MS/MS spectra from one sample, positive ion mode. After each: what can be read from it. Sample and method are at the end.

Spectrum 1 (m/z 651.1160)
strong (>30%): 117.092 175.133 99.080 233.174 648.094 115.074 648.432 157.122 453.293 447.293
By mass alone: 99.080 C6H11O+. Eluted at 542 s.

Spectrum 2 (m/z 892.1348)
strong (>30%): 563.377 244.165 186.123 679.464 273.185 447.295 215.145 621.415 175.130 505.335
No annotation. Eluted at 537 s.

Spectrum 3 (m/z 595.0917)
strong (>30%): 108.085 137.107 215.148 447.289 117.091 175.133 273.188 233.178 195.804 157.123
By mass alone: 137.107 C8H13N2+, 117.091 C6H13O2+. Eluted at 539 s.

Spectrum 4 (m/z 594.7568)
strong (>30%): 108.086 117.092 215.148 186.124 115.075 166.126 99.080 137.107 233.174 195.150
By mass alone: 137.107 C8H13N2+, 115.075 C6H11O2+. Eluted at 538 s.

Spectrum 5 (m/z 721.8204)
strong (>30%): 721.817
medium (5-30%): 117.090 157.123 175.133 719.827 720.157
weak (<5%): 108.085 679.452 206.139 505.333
By mass alone: 157.123 C9H17O2+. Eluted at 543 s.

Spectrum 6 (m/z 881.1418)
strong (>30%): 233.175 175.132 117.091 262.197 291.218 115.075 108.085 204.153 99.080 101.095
By mass alone: 117.091 C6H13O2+. Eluted at 540 s.

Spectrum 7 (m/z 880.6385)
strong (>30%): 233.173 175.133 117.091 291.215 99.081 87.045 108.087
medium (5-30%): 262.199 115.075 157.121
By mass alone: 117.091 C6H13O2+, 99.081 C6H11O+, 87.045 C4H7O2+. Eluted at 541 s.

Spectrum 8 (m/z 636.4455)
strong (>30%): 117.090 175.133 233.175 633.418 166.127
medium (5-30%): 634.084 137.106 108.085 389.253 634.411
Not annotated. Eluted at 542 s.

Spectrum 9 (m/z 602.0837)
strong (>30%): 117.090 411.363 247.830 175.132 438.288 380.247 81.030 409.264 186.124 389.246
Unassigned. Eluted at 539 s.

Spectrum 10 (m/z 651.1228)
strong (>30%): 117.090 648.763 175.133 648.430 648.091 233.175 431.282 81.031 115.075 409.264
No confident match or formula. Eluted at 539 s.

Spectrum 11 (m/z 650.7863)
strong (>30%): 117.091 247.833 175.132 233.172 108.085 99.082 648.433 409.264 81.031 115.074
By mass alone: 117.091 C6H13O2+. Eluted at 540 s.

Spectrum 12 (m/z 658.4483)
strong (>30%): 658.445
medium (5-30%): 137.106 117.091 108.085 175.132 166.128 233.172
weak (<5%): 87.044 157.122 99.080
By mass alone: 117.091 C6H13O2+, 99.080 C6H11O+, 87.044 C4H7O2+. Eluted at 539 s.

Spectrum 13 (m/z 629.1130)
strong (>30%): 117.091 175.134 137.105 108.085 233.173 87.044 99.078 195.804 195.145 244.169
By mass alone: 117.091 C6H13O2+, 87.044 C4H7O2+. Eluted at 542 s.

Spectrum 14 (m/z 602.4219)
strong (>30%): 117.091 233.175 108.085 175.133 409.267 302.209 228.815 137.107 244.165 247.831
By mass alone: 137.107 C8H13N2+, 117.091 C6H13O2+. Eluted at 537 s.

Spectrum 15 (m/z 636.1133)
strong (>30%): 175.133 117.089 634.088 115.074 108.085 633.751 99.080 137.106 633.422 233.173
Unassigned. Eluted at 540 s.
